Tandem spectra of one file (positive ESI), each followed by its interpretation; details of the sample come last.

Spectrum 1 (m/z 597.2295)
149.0230	132	C8H5O3+
193.0497	138	C10H9O4+
217.0856	214	C13H13O3+
253.1069	222	C13H17O5+
255.0864	78	C12H15O6+
277.0678	254	C12H14NaO6+
321.1695	533	C18H25O5+
322.1742	92
323.1487	276	C17H23O6+
345.1307	271	C17H22NaO6+
509.1769	66	C26H30NaO9+ (C4H8O2 lost)
511.0965	86
511.1569	999	C25H28NaO10+ (C5H10O lost)
512.1603	279
Annotation: Likely formula C30H38O11 ([M+Na]+, ion C30H38NaO11+). Another ion of the same compound would help confirm this. RT 17.4 min.

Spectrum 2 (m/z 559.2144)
149.0230	395	C8H5O3+
150.0270	75
189.0551	114	C11H9O3+
217.0861	198	C13H13O3+
225.0732	141	C9H14NaO5+
249.0755	243	C13H13O5+
257.0782	208	C13H14NaO4+
267.0864	150	C13H15O6+
335.1488	552	C18H23O6+
357.1298	127	C18H22NaO6+
373.0952	83
375.1413	585	C18H24NaO7+
459.1619	271	C22H28NaO9+
473.1414	999	C22H26NaO10+ (C5H10O lost)
Annotation: Likely formula C27H36O11 ([M+Na]+, ion C27H36NaO11+). RT 17.3 min.

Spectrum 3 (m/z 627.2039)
69.0697	90	C5H9+
143.0342	80	C6H7O4+
149.0232	999	C8H5O3+
189.0548	300	C11H9O3+
193.0491	518	C10H9O4+
217.0857	379	C13H13O3+
255.0884	108
305.0654	140	C15H13O7+
323.1495	301	C17H23O6+
345.1356	83
351.1487	95
373.1318	118
511.1570	247	C25H28NaO10+
539.1688	82
Annotation: Likely formula C30H36O13 ([M+Na]+, ion C30H36NaO13+). RT 17.1 min.

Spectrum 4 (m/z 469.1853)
69.0697	124	C5H9+
149.0233	999	C8H5O3+
150.0266	99
167.0339	28
199.0754	28
217.0859	380	C13H13O3+
218.0892	63
235.0964	81	C13H15O4+
253.1069	23
383.1125	62	C21H19O7+ (C5H10O lost)
401.1231	70	C21H21O8+ (C5H8 lost)
Annotation: Ion formula probably C26H29O8+. RT 17.4 min.

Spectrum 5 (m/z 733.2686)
99.0073	189	C4H3O3+
104.1066	173
149.0234	999	C8H5O3+
157.0498	221	C7H9O4+
189.0548	399	C11H9O3+
193.0496	459	C10H9O4+
207.0650	283	C11H11O4+
255.0845	452	C10H16NaO6+
295.1189	229
341.0689	175	C9H18NaO12+
353.0851	215	C14H18NaO9+
403.1051	136	C11H24NaO14+
501.1818	107	C19H33O15+
519.1946	129
Annotation: Likely formula C34H46O16 ([M+Na]+, ion C34H46NaO16+). A better scan would help confirm this. RT 17.3 min.

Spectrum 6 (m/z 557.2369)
69.0697	81	C5H9+
149.0233	999	C8H5O3+
150.0266	37
167.0338	27
193.0495	298	C10H9O4+
199.0753	165	C13H11O2+
217.0859	394	C13H13O3+
218.0891	22
253.1070	260	C13H17O5+
255.0865	25
261.1121	129	C15H17O4+
279.1227	79	C15H19O5+
341.0655	297	C18H13O7+
385.0917	121	C20H17O8+
Annotation: Ion formula probably C30H37O10+. RT 17.2 min.

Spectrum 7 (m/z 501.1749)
86.0963	41
107.0859	27
131.0861	24
149.0233	999	C8H5O3+
163.0151	26
171.0439	29
189.0545	285	C11H9O3+
193.0497	162	C10H9O4+
207.0653	38
233.0807	70	C13H13O4+
235.0982	23
341.0656	280	C18H13O7+
359.0807	24
385.0916	61	C20H17O8+
Annotation: Likely formula C26H28O10 ([M+H]+, ion C26H29O10+). RT 17.1 min.

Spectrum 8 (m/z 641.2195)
104.1071	60
149.0234	87	C8H5O3+
207.0667	44
257.0806	51	C15H13O4+
291.0496	48	C14H11O7+
351.1845	64
359.1133	44	C19H19O7+
373.1681	47
467.1313	174	C23H24NaO9+
525.0735	90
525.1524	999
526.1570	43
583.2343	272
584.2421	40
Annotation: Likely formula C31H38O13 ([M+Na]+, ion C31H38NaO13+). A better scan would help confirm this. RT 17.0 min.

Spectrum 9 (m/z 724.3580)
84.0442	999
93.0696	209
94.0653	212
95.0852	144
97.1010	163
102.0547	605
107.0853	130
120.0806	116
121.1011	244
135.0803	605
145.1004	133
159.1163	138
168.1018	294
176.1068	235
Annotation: Small ions: 168.1018 C9H14NO2+, 135.0803 C9H11O+, 121.1011 C9H13+, 120.0806 C8H10N+, 107.0853 C8H11+, 102.0547 C4H8NO2+, 97.1010 C7H13+, 95.0852 C7H11+, 94.0653 C6H8N+, 93.0696 C7H9+, 84.0442 C4H6NO+. Often a marker: 84.0442 (glutamate or glutamine fragment); isomers are possible. RT 17.3 min.

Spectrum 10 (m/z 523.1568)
69.0698	53	C5H9+
93.0696	60	C7H9+
95.0854	66	C7H11+
149.0238	88	C8H5O3+
151.0767	37
171.0051	74
236.1497	100
257.0780	123	C13H14NaO4+
423.1120	94
523.1564	999	precursor
Annotation: Likely formula C26H28O10 ([M+Na]+, ion C26H28NaO10+). A better scan would help confirm this. RT 17.1 min.

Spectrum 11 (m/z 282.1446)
190.0611	139
208.0717	152	C9H10N3O3+ (C4H10O lost)
218.0924	53	C11H12N3O2+ (C2H8O2 lost)
236.1030	999	C11H14N3O3+ (C2H6O lost)
282.1453	39	precursor
Annotation: [M+H]+ of C13H19N3O4; best candidate, uncertain: CCOC(=O)C(=CNc1cc(C)nn1C)C(=O)OCC. RT 17.3 min.
Candidates for C13H19N3O4 [M+H]+, with the chance of each: CCOC(=O)C(=CNc1cc(C)nn1C)C(=O)OCC, p=0.52; CCOC(=O)C(=CNc1ccnn1CC)C(=O)OCC, p=0.06; CCOC(=O)Nc1cc(NC(=O)OCC)c(C)nc1C, p=0.05; none of these, p=0.37

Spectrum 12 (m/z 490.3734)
86.0963	38
104.1068	999	C5H14NO+
105.1100	55
132.1019	315	C6H14NO2+
178.1075	109	C7H16NO4+
490.3741	287	precursor
Annotation: Likely LDGCC 16:0, CCCCCCCCCCCCCCCC(=O)OCC(O)COC(OCC[N+](C)(C)C)C(=O)[O-] or a close isomer (C26H51NO7, [M+H]+). RT 17.3 min.
Candidates for C26H51NO7 [M+H]+, with the chance of each: LDGCC 16:0, CCCCCCCCCCCCCCCC(=O)OCC(O)COC(OCC[N+](C)(C)C)C(=O)[O-], p=0.83; none of these, p=0.17

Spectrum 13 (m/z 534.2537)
69.0333	999	C4H5O+
87.0438	79	C4H7O2+
117.0546	86	C5H9O3+
149.0232	123	C8H5O3+
155.0702	337	C8H11O3+
163.0392	44	C9H7O3+
173.0806	29
217.0859	21
235.0967	44	C13H15O4+
415.1478	29
Annotation: Likely formula C24H36O12 ([M+NH4]+, ion C24H40NO12+). Class: Carboxylic acids and derivatives. RT 17.1 min.
Candidates for C24H36O12 [M+NH4]+, with the chance of each: CC1CC(=O)OC(C)CC(=O)OC(C)CC(=O)OC(C)CC(=O)OC(C)CC(=O)OC(C)CC(=O)O1, p=0.41; none of these, p=0.59

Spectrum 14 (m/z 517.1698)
59.0486	76	C3H7O+
69.0333	441	C4H5O+
69.0696	96	C5H9+
117.0544	425	C5H9O3+
146.9817	77
149.0233	999	C8H5O3+
163.0390	350	C9H7O3+
193.0491	78	C10H9O4+
207.0649	58	C11H11O4+
217.0855	214	C13H13O3+
235.0965	214	C13H15O4+
283.0826	78
383.1165	51
415.1407	133
Annotation: Likely formula C26H28O11 ([M+H]+, ion C26H29O11+). RT 17.1 min.

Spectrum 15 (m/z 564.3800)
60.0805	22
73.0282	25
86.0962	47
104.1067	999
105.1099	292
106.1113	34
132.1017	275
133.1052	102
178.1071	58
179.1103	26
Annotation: Small ions: 132.1017 C6H14NO2+, 104.1067 C5H14NO+. Often a marker: 104.1067 (choline); isomers are possible. RT 17.0 min.

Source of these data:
Source given for the study: environmental samples
Mass spectrometer: Q Exactive
Study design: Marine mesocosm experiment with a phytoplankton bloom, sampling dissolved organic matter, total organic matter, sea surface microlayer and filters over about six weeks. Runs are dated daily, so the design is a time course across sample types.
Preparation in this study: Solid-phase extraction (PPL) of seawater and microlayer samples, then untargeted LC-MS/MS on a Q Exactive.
Material: total organic matter
Extract: solid-phase extraction (PPL)
Setting: seaspray mesocosm
Title: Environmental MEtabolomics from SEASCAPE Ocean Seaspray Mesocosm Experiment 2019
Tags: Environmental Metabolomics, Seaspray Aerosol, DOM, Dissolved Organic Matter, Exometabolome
